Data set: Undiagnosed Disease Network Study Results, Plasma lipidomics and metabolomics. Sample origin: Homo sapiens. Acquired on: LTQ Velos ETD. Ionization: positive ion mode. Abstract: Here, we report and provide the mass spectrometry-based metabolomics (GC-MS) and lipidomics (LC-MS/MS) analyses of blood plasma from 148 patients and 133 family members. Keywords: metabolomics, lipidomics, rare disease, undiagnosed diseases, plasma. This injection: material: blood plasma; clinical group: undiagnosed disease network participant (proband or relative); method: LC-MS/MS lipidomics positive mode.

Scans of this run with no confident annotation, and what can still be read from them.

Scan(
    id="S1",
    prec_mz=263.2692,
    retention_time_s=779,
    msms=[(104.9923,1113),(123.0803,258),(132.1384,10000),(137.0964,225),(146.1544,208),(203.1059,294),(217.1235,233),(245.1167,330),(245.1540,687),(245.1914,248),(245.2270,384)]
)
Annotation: Best ion formula, uncertain: C14H35N2O2+.

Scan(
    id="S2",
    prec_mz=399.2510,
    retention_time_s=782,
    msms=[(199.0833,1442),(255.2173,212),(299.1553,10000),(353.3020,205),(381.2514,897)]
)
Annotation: Ion formula C18H40O7P+; adduct and structure open. A better scan would help confirm this. Much of the strong signal is not assigned to this ion.

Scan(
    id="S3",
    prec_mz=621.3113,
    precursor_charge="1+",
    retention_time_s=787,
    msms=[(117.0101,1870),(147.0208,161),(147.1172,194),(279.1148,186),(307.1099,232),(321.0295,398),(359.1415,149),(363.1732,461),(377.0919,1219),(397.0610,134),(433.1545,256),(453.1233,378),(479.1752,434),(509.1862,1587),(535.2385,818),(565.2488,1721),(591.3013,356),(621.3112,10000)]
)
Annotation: C33H51O7P2+; most likely C33H50O7P2 as [M+H]+. No structure assigned. Class: Benzene and substituted derivatives. A better scan would help confirm this.
Structure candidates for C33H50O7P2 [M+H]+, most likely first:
- 0.29 CC(C)(C)c1ccc(OP2OCC3(CO2)COP(=O)(Oc2ccc(C(C)(C)C)cc2C(C)(C)C)OC3)c(C(C)(C)C)c1
- 0.03 CC(C)(C)c1ccc(OP2(=O)OCC3(CO2)COP(=O)(c2ccc(C(C)(C)C)cc2C(C)(C)C)OC3)c(C(C)(C)C)c1 (in silico)
- 0.68 none of these

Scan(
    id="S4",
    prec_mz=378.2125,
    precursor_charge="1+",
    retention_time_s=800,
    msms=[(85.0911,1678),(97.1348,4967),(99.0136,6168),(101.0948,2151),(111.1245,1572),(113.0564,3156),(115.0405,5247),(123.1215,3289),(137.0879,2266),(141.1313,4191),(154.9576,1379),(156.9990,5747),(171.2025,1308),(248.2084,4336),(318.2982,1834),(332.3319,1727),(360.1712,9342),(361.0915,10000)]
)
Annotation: Best ion formula, uncertain: C17H32NO8+. A better scan would help confirm this.

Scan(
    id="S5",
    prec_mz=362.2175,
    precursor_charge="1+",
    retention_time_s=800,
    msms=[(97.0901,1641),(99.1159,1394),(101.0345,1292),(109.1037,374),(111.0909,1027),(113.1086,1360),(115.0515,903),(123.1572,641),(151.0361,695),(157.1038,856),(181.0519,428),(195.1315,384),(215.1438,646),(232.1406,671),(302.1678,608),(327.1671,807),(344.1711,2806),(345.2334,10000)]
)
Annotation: Ion formula C17H32NO7+; adduct and structure open. A better scan would help confirm this.

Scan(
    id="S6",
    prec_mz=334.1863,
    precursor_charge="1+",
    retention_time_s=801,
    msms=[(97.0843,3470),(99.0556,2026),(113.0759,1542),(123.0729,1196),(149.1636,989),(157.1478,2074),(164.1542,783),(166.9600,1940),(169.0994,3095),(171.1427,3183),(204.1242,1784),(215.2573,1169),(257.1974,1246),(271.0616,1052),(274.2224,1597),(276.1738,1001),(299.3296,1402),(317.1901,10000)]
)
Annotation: Low-mass fragments fit 99.0556 C4H7N2O+.

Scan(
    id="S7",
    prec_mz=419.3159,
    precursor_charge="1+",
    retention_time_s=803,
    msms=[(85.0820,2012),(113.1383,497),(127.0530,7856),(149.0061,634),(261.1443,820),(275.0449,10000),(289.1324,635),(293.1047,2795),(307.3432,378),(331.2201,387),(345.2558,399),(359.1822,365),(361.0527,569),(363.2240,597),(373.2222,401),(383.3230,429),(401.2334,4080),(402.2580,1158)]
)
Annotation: Ion formula C26H43O4+; adduct and structure open. A better scan would help confirm this. Much of the strong signal is not assigned to this ion.

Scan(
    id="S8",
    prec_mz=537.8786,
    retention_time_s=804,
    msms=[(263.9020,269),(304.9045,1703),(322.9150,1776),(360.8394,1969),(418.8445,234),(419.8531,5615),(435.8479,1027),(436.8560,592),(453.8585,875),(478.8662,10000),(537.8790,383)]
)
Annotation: Likely inorganic or metal-containing ion.

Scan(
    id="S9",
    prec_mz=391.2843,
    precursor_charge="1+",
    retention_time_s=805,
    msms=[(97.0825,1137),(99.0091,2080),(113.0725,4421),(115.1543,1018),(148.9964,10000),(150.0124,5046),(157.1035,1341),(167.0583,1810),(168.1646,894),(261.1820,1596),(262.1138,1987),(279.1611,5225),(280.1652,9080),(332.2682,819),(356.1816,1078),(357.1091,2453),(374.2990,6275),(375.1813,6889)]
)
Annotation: Best ion formula, uncertain: C24H39O4+. Much of the strong signal is not assigned to this ion.

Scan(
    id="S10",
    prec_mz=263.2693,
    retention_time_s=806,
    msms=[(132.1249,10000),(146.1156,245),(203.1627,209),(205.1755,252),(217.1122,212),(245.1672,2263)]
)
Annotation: Best ion formula, uncertain: C14H35N2O2+. A better scan would help confirm this.

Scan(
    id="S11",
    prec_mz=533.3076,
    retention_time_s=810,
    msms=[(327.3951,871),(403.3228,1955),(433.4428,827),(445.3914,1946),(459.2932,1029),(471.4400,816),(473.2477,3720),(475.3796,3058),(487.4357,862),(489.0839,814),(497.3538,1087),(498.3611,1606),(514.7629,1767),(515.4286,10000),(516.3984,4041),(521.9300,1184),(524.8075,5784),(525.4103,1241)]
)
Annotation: Best ion formula, uncertain: C28H46NaO8+. A better scan would help confirm this.

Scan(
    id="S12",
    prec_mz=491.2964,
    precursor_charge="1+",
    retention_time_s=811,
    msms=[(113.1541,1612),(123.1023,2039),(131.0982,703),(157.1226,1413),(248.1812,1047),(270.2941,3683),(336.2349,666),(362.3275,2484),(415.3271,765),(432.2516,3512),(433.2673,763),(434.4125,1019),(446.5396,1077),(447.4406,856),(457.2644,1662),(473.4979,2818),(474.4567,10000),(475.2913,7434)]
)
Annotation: Low-mass fragments fit 157.1226 C9H17O2+.

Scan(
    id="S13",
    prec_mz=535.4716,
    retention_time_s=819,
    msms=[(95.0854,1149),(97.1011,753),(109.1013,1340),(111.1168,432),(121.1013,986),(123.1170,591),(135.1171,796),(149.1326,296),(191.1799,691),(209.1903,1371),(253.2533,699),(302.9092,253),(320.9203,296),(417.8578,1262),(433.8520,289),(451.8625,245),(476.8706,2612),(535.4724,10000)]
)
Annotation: Best ion formula, uncertain: C34H63O4+. A better scan would help confirm this.

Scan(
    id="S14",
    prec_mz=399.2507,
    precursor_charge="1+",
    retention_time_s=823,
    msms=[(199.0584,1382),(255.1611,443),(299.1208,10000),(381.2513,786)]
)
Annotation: Ion formula C18H40O7P+; adduct and structure open. A better scan would help confirm this. Much of the strong signal is not assigned to this ion.

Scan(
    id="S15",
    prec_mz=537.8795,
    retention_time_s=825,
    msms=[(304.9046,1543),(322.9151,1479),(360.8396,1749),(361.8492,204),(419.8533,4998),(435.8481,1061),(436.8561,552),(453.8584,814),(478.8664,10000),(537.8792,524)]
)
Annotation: Likely inorganic or metal-containing ion.

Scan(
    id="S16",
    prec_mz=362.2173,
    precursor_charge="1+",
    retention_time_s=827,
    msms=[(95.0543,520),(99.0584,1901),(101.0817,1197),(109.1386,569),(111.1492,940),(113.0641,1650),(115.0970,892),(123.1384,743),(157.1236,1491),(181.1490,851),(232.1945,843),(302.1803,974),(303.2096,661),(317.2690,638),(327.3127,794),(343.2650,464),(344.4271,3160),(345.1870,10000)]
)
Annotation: Ion formula C17H32NO7+; adduct and structure open. A better scan would help confirm this.

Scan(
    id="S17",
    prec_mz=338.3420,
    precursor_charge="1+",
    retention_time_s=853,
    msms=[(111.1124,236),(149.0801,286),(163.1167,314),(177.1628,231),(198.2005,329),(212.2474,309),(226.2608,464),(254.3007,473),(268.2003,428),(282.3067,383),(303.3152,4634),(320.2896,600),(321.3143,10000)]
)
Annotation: Ion formula C22H44NO+; adduct and structure open. Class: Fatty Acyls. A better scan would help confirm this.

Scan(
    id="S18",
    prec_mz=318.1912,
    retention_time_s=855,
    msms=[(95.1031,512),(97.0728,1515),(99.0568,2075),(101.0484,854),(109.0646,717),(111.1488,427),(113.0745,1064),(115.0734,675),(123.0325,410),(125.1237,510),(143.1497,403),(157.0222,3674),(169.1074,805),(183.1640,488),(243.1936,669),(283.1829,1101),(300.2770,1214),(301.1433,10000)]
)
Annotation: Ion formula C15H28NO6+; adduct and structure open. A better scan would help confirm this. Much of the strong signal is not assigned to this ion.

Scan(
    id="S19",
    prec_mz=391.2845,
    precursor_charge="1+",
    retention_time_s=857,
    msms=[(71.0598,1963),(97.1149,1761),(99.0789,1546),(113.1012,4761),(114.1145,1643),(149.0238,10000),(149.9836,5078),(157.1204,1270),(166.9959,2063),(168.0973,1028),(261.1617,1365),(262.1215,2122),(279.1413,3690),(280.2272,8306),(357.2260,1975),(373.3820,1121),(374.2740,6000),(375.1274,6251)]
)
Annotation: Best ion formula, uncertain: C24H39O4+. Much of the strong signal is not assigned to this ion.

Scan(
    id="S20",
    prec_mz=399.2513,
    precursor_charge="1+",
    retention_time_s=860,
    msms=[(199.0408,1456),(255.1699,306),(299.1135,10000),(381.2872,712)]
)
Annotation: Ion formula C18H40O7P+; adduct and structure open. A better scan would help confirm this. Much of the strong signal is not assigned to this ion.

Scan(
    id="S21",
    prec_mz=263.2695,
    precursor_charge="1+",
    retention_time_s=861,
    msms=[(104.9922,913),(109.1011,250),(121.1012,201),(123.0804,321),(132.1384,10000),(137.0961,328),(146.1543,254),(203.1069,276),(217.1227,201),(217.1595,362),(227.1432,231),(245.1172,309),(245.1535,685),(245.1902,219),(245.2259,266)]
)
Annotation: Best ion formula, uncertain: C14H35N2O2+.

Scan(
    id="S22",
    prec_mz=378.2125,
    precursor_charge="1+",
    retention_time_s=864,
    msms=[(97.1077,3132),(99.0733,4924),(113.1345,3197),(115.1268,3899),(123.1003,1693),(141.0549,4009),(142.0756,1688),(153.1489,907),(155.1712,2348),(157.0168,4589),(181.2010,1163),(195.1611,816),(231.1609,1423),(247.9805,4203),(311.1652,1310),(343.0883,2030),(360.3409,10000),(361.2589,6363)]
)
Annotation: Low-mass fragments fit 141.0549 C7H9O3+.

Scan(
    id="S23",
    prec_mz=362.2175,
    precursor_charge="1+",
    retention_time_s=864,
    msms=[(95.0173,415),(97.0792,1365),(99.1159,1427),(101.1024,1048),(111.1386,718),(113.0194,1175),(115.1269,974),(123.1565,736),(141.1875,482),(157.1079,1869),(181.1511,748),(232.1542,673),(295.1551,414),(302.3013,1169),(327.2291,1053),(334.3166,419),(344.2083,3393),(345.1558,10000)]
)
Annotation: Ion formula C17H32NO7+; adduct and structure open. A better scan would help confirm this.

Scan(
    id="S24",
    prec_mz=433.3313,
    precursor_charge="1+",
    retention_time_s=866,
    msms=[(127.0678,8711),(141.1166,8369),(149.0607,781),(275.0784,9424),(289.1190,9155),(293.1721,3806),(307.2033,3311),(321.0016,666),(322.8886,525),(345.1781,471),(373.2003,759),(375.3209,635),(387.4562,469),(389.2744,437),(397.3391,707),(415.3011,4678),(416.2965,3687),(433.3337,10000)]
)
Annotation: Best ion formula, uncertain: C27H45O4+. A better scan would help confirm this. Much of the strong signal is not assigned to this ion.

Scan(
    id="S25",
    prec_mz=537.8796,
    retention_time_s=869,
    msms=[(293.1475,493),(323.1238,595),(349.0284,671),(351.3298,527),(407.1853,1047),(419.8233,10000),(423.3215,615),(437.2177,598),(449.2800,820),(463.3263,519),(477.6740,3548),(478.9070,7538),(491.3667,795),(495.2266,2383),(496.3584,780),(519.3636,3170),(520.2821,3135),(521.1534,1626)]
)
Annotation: Likely inorganic or metal-containing ion. A better scan would help confirm this.
